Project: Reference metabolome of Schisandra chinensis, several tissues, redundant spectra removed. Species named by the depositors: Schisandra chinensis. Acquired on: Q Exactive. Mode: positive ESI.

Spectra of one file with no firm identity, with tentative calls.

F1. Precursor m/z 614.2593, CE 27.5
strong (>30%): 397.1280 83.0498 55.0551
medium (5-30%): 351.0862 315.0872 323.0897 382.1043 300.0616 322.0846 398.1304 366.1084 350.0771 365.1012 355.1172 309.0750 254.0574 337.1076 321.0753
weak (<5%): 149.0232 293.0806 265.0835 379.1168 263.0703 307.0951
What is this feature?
Best ion formula, uncertain: C32H40NO11+. Confidence 0.60.
Possible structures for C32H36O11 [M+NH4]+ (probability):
  kadsuphilol C, CC=C(C)C(=O)OC1c2cc3c(c(OC)c2-c2c(cc(OC)c(OC)c2O)C(OC(=O)C(C)=CC)C2(CO2)C1C)OCO3: 0.10
  CC=C(C)C(=O)OC1c2cc3c(c4c2C2(CO4)C(=O)C(OC)=C(OC)C=C2C(OC(=O)C(C)=CC)C(C)(O)C1C)OCO3: 0.06
  CC=C(C)C(=O)OC1c2cc3c(c4c2C2(CO4)C(=CC(=O)C(OC)=C2OC)C(OC(=O)C(C)=CC)C(C)(O)C1C)OCO3: 0.04
  other: 0.80
Peak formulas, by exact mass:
  55.0551 = C4H7+
  83.0498 = C5H7O+
  149.0232 = C8H5O3+
  263.0703 = C17H11O3+
  293.0806 = C18H13O4+
  315.0872 = C17H15O6+
  322.0846 = C19H14O5+•
  337.1076 = C20H17O5+
  351.0862 = C20H15O6+
  355.1172 = C20H19O6+
  382.1043 = C21H18O7+•
  397.1280 = C22H21O7+

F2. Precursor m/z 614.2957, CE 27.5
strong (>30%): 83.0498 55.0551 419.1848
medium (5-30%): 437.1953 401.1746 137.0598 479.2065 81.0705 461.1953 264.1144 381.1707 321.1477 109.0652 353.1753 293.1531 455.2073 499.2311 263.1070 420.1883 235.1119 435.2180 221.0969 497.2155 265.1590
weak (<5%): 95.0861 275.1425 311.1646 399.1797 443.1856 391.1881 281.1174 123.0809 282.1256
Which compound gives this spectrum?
Best ion formula, uncertain: C33H44NO10+. Confidence 0.60.
Peak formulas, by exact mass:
  55.0551 = C4H7+
  81.0705 = C6H9+
  83.0498 = C5H7O+
  95.0861 = C7H11+
  109.0652 = C7H9O+
  123.0809 = C8H11O+
  137.0598 = C8H9O2+
  221.0969 = C16H13O+
  235.1119 = C17H15O+
  263.1070 = C18H15O2+
  264.1144 = C18H16O2+•
  265.1590 = C19H21O+
  281.1174 = C18H17O3+
  293.1531 = C20H21O2+
  311.1646 = C20H23O3+
  353.1753 = C22H25O4+
  381.1707 = C23H25O5+
  399.1797 = C23H27O6+
  419.1848 = C26H27O5+
  435.2180 = C27H31O5+
  437.1953 = C26H29O6+
  455.2073 = C26H31O7+
  479.2065 = C28H31O7+

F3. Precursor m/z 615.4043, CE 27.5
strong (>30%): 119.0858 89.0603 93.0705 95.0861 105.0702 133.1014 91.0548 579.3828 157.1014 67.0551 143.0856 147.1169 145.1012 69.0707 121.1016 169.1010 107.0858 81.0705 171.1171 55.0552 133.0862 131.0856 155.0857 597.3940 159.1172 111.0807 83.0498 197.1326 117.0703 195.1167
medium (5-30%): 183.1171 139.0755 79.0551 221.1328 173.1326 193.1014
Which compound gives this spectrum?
Mass differences fit H2O to 597.3940, 2 H2O to 579.3828. Low-mass fragments fit 173.1326 C13H17+, 171.1171 C13H15+, 169.1010 C13H13+, 159.1172 C12H15+, 157.1014 C12H13+, 155.0857 C12H11+, 147.1169 C11H15+, 145.1012 C11H13+, 143.0856 C11H11+, 133.1014 C10H13+, 133.0862 C6H13O3+, 131.0856 C10H11+, 121.1016 C9H13+, 119.0858 C9H11+, 117.0703 C9H9+, 111.0807 C7H11O+, 107.0858 C8H11+, 105.0702 C8H9+, 95.0861 C7H11+, 93.0705 C7H9+, 91.0548 C7H7+, 89.0603 C4H9O2+, 83.0498 C5H7O+, 81.0705 C6H9+. Often a marker: 133.0862 (polyethylene glycol unit), 91.0548 (benzyl or tropylium), 89.0603 (polyethylene glycol unit); isomers are possible.

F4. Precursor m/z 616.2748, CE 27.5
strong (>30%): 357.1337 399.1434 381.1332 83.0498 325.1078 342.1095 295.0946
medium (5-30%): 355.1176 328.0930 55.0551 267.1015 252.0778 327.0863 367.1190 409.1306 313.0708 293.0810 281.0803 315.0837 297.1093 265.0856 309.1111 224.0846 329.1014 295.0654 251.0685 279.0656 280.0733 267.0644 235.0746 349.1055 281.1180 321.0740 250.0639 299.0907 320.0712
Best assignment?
Best ion formula, uncertain: C32H42NO11+. Confidence 0.51.
Peak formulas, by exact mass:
  55.0551 = C4H7+
  83.0498 = C5H7O+
  252.0778 = C16H12O3+•
  265.0856 = C17H13O3+
  267.1015 = C17H15O3+
  279.0656 = C17H11O4+
  281.1180 = C18H17O3+
  293.0810 = C18H13O4+
  313.0708 = C17H13O6+
  325.1078 = C19H17O5+
  327.0863 = C18H15O6+
  342.1095 = C19H18O6+•
  355.1176 = C20H19O6+
  357.1337 = C20H21O6+
  367.1190 = C21H19O6+
  381.1332 = C22H21O6+
  399.1434 = C22H23O7+

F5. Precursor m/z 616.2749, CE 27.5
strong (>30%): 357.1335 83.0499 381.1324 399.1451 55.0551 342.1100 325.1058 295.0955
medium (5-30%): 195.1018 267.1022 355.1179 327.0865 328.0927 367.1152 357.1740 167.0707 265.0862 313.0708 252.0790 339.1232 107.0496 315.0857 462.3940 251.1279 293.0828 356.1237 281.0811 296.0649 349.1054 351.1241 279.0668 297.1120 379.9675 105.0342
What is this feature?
Best ion formula, uncertain: C32H42NO11+. Confidence 0.51.
Peak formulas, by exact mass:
  55.0551 = C4H7+
  83.0499 = C5H7O+
  105.0342 = C7H5O+
  107.0496 = C7H7O+
  167.0707 = C9H11O3+
  195.1018 = C11H15O3+
  251.1279 = C14H19O4+
  252.0790 = C16H12O3+•
  265.0862 = C17H13O3+
  267.1022 = C17H15O3+
  281.0811 = C17H13O4+
  297.1120 = C18H17O4+
  313.0708 = C17H13O6+
  327.0865 = C18H15O6+
  339.1232 = C20H19O5+
  342.1100 = C19H18O6+•
  351.1241 = C21H19O5+
  355.1179 = C20H19O6+
  357.1335 = C20H21O6+
  357.1740 = C24H23NO2+•
  399.1451 = C22H23O7+

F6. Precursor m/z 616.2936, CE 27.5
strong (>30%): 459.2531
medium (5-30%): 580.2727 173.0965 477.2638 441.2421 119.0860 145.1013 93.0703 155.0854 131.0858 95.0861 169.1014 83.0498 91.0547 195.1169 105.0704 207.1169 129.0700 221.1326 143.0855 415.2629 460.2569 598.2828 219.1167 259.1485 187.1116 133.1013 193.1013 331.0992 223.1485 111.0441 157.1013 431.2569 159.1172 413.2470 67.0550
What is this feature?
C33H46NO8S+; most likely C33H45NO8S as [M+H]+. No structure assigned. Confidence 0.76.
Peak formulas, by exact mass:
  67.0550 = C5H7+
  83.0498 = C5H7O+
  91.0547 = C7H7+
  93.0703 = C7H9+
  95.0861 = C7H11+
  105.0704 = C8H9+
  111.0441 = C6H7O2+
  119.0860 = C9H11+
  129.0700 = C10H9+
  131.0858 = C10H11+
  133.1013 = C10H13+
  143.0855 = C11H11+
  145.1013 = C11H13+
  155.0854 = C12H11+
  157.1013 = C12H13+
  159.1172 = C12H15+
  169.1014 = C13H13+
  173.0965 = C12H13O+
  187.1116 = C13H15O+
  193.1013 = C15H13+
  195.1169 = C15H15+
  207.1169 = C16H15+
  219.1167 = C17H15+
  221.1326 = C17H17+
  223.1485 = C17H19+
  259.1485 = C20H19+
  413.2470 = C29H33O2+
  415.2629 = C29H35O2+
  441.2421 = C30H33O3+
  459.2531 = C30H35O4+
  477.2638 = C30H37O5+
  580.2727 = C33H42NO6S+ loss of 2 H2O
  598.2828 = C33H44NO7S+ loss of H2O

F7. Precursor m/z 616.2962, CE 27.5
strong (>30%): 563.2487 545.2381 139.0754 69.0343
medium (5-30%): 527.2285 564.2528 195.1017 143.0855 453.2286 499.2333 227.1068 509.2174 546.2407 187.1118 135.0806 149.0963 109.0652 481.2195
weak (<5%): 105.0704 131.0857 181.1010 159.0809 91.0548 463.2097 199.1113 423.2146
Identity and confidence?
Best ion formula, uncertain: C29H46NO13+. Confidence 0.62.
Peak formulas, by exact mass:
  69.0343 = C4H5O+
  91.0548 = C7H7+
  105.0704 = C8H9+
  109.0652 = C7H9O+
  131.0857 = C10H11+
  135.0806 = C9H11O+
  139.0754 = C8H11O2+
  143.0855 = C11H11+
  149.0963 = C10H13O+
  159.0809 = C11H11O+
  181.1010 = C14H13+
  187.1118 = C13H15O+
  195.1017 = C11H15O3+
  199.1113 = C14H15O+
  227.1068 = C15H15O2+
  453.2286 = C27H33O6+
  499.2333 = C28H35O8+
  527.2285 = C29H35O9+ loss of H11NO4
  545.2381 = C29H37O10+ loss of H9NO3
  563.2487 = C29H39O11+ loss of 2 H2O + NH3

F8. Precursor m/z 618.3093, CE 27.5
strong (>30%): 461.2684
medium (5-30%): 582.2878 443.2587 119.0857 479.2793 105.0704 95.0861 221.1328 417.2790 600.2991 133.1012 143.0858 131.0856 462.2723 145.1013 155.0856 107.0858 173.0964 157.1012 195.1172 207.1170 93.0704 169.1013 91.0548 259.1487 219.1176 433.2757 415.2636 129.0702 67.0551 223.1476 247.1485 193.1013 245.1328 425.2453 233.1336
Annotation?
Mass differences fit H2O to 600.2991, 2 H2O to 582.2878. Ranked ion formulas (unconfirmed): C33H48NO8S+ 0.83. If C33H48NO8S+: fragment formulas: 600.2991 C33H46NO7S+, 582.2878 C33H44NO6S+, 479.2793 C30H39O5+, 461.2684 C30H37O4+, 443.2587 C30H35O3+, 433.2757 C29H37O3+, 417.2790 C29H37O2+, 415.2636 C29H35O2+, 259.1487 C20H19+, 247.1485 C19H19+, 245.1328 C19H17+, 233.1336 C18H17+, 223.1476 C17H19+, 221.1328 C17H17+, 219.1176 C17H15+, 207.1170 C16H15+, 195.1172 C15H15+, 193.1013 C15H13+, 173.0964 C12H13O+, 169.1013 C13H13+, 157.1012 C12H13+, 155.0856 C12H11+, 145.1013 C11H13+, 143.0858 C11H11+, 133.1012 C10H13+, 131.0856 C10H11+, 129.0702 C10H9+, 119.0857 C9H11+, 107.0858 C8H11+, 105.0704 C8H9+, 95.0861 C7H11+, 93.0704 C7H9+, 91.0548 C7H7+, 67.0551 C5H7+.
